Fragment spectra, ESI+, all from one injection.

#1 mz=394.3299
strong (>30%): 86.0964 [C5H12N+] 132.1019 [C6H14NO2+]
medium (5-30%): 89.0597 95.0854 [C7H11+] 133.0859 195.1222
weak (<5%): 67.0543 81.0699 109.1012 123.1164 [C9H15+]
Result: A weak lead: FA 18:2 amide of leucine, C24H43NO3, [M+H]+. Retention 8.5 min.

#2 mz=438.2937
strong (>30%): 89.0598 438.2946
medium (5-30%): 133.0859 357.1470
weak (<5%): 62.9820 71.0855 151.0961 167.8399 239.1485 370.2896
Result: Low-mass fragments fit 133.0859 C6H13O3+, 89.0598 C4H9O2+, 71.0855 C5H11+. Formula: undetermined. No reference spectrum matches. Retention 8.5 min.

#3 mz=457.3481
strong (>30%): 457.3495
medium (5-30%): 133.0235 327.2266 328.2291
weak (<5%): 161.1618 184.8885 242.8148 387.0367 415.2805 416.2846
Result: Ion formula C24H50NaO6+; adduct and structure open. This ion alone may not settle the call. Retention 9.0 min.

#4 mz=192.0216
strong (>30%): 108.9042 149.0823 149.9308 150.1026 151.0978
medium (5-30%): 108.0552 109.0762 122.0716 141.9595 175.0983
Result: Formula: undetermined. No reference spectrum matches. Retention 11.1 min.

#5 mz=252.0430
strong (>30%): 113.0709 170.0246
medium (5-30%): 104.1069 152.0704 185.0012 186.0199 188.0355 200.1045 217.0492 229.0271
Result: Low-mass fragments fit 152.0704 C8H10NO2+. Formula: undetermined. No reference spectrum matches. Retention 12.1 min.

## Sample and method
Species: Panthera pardus
Instrument: Q Exactive
Preparation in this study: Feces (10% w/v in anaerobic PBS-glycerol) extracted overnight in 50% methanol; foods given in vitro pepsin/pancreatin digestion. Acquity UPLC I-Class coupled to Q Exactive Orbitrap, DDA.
Extract: 50% methanol
Method: LC-MS/MS, Q Exactive, DDA
Material: feces
Title: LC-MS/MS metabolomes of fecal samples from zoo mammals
